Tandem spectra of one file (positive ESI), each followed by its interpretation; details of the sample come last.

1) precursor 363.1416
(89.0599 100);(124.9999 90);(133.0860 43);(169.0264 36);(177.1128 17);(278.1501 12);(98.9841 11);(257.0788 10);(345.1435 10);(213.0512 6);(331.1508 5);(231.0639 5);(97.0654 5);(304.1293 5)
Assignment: Ranked ion formulas (unconfirmed): C12H28O10P+ (score 0.54, explains 73%); C17H24NaO7+ (score 0.38, explains 73%). If right, neutral C12H27O10P, [M+H]+. Under C12H28O10P+: peaks explained: 257.0788 C8H18O7P+, 231.0639 C6H16O7P+, 177.1128 C8H17O4+, 169.0264 C4H10O5P+, 133.0860 C6H13O3+, 124.9999 C2H6O4P+, 98.9841 H4O4P+, 97.0654 C6H9O+, 89.0599 C4H9O2+. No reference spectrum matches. RT = 134 s

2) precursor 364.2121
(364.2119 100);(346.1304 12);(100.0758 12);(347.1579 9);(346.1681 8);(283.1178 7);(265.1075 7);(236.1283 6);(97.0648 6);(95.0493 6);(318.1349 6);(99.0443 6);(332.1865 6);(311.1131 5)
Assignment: Ion formula probably C20H30NO5+. RT = 256 s.
Chance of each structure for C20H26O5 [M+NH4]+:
  Brevilin a, CC=C(C)C(=O)OC1C2C(CC(C)C3C=CC(=O)C31C)OC(=O)C2C, p=14%
  other, p=86%
Annotated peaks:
  m/z 95.0493 C6H7O+
  m/z 97.0648 C6H9O+
  m/z 99.0443 C5H7O2+
  m/z 100.0758 C5H10NO+
  m/z 236.1283 C13H18NO3+ (C7H12O2 lost)
  m/z 265.1075 C14H17O5+ (C6H13N lost)
  m/z 332.1865 C19H26NO4+ (CH4O lost)
  m/z 364.2119 C20H30NO5+ precursor

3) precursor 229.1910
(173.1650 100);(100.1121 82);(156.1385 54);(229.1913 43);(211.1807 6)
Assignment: Likely N-[6-(propanoylamino)hexyl]propanamide, CCC(=O)NCCCCCCNC(=O)CC (C12H24N2O2, [M+H]+). Class: Carboxylic acids and derivatives. RT = 258 s.
Chance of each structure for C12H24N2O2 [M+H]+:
  N-[6-(propanoylamino)hexyl]propanamide, CCC(=O)NCCCCCCNC(=O)CC, p=74%
  other, p=26%
Annotated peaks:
  m/z 100.1121 C6H14N+ (C6H11NO2 lost)
  m/z 156.1385 C9H18NO+ from *CCCCCCNC(=O)CC
  m/z 173.1650 C9H21N2O+ from *NCCCCCCNC(=O)CC
  m/z 211.1807 C12H23N2O+ (H2O lost)
  m/z 229.1913 C12H25N2O2+ precursor

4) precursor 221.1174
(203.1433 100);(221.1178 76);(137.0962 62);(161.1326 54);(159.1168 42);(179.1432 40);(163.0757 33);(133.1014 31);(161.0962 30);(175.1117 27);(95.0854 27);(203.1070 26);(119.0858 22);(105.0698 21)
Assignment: Ion formula C13H17O3+; adduct and structure open. RT = 376 s.
Annotated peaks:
  m/z 95.0854 C7H11+ (C6H6O3 lost)
  m/z 105.0698 C8H9+ (C5H8O3 lost)
  m/z 119.0858 C9H11+ (C4H6O3 lost)
  m/z 133.1014 C10H13+ (C3H4O3 lost)
  m/z 137.0962 C9H13O+ (C4H4O2 lost)
  m/z 159.1168 C12H15+ (CH2O3 lost)
  m/z 161.0962 C11H13O+ (C2H4O2 lost)
  m/z 163.0757 C10H11O2+ (C3H6O lost)
  m/z 175.1117 C12H15O+ (CH2O2 lost)
  m/z 203.1070 C13H15O2+ (H2O lost)
  m/z 221.1178 C13H17O3+ precursor

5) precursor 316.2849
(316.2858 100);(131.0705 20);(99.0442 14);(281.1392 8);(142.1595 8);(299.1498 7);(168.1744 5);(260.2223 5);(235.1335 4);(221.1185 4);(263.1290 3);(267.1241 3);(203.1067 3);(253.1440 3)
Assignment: Ion formula probably C18H38NO3+. RT = 407 s.
Annotated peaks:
  m/z 99.0442 C5H7O2+
  m/z 131.0705 C6H11O3+ (C12H27N lost)
  m/z 142.1595 C9H20N+ (C9H18O3 lost)
  m/z 168.1744 C11H22N+ (C7H16O3 lost)
  m/z 260.2223 C14H30NO3+ (C4H8 lost)
  m/z 316.2858 C18H38NO3+ precursor

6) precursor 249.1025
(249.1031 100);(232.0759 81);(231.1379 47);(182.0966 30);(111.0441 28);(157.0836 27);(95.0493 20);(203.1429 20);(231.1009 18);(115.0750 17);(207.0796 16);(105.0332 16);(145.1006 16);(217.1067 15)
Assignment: C16H13N2O+; most likely C16H12N2O as [M+H]+. No structure assigned. RT = 469 s

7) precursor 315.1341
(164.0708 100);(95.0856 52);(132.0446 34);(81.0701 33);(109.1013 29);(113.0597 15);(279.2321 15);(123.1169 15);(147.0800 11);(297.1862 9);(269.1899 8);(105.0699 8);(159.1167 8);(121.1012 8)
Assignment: C17H19N2O4+; most likely C17H18N2O4 as [M+H]+. No structure assigned. RT = 533 s.
Chance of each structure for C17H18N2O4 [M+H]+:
  COC(=O)Nc1ccc(Cc2ccc(NC(=O)OC)cc2)cc1, p=20%
  other, p=80%
Annotated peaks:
  m/z 81.0701 C6H9+
  m/z 95.0856 C7H11+
  m/z 105.0699 C8H9+
  m/z 109.1013 C8H13+
  m/z 113.0597 C6H9O2+
  m/z 121.1012 C9H13+ (C8H6N2O4 lost)
  m/z 123.1169 C9H15+ (C8H4N2O4 lost)
  m/z 132.0446 C8H6NO+ (C9H13NO3 lost)
  m/z 147.0800 C10H11O+ (C7H8N2O3 lost)
  m/z 159.1167 C12H15+ (C5H4N2O4 lost)
  m/z 164.0708 C9H10NO2+ (C8H9NO2 lost)

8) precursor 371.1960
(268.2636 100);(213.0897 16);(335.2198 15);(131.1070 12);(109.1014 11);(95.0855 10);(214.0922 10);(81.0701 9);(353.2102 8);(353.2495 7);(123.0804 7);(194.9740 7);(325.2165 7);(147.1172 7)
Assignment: C18H33ClNaO4+; most likely C18H33ClO4 as [M+Na]+. No structure assigned. RT = 613 s

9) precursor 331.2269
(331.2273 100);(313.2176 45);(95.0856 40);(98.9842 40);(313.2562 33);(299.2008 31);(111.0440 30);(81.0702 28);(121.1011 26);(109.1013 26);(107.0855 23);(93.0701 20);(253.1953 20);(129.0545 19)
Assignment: Ion formula C21H31O3+; adduct and structure open. RT = 614 s.
Annotated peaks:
  m/z 81.0702 C6H9+
  m/z 93.0701 C7H9+
  m/z 95.0856 C7H11+
  m/z 107.0855 C8H11+
  m/z 109.1013 C8H13+
  m/z 111.0440 C6H7O2+
  m/z 121.1011 C9H13+
  m/z 129.0545 C6H9O3+
  m/z 253.1953 C19H25+ (C2H6O3 lost)
  m/z 299.2008 C20H27O2+ (CH4O lost)
  m/z 331.2273 C21H31O3+ precursor

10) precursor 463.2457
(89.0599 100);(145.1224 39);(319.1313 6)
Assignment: C24H40KO6+; most likely C24H40O6 as [M+K]+. No structure assigned. RT = 624 s.
Annotated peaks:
  m/z 145.1224 C8H17O2+
  m/z 319.1313 C16H24KO4+ (C8H16O2 lost)

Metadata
Source given for the study: environmental samples
MS platform: Q Exactive
Study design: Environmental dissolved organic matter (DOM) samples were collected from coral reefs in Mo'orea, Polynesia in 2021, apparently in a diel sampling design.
Material: reef water dissolved organic matter
Setting: coral reef
Title: Moorea2021 Diel PearlJam Recharge
Tags: Coral reefs, DOM
Accession: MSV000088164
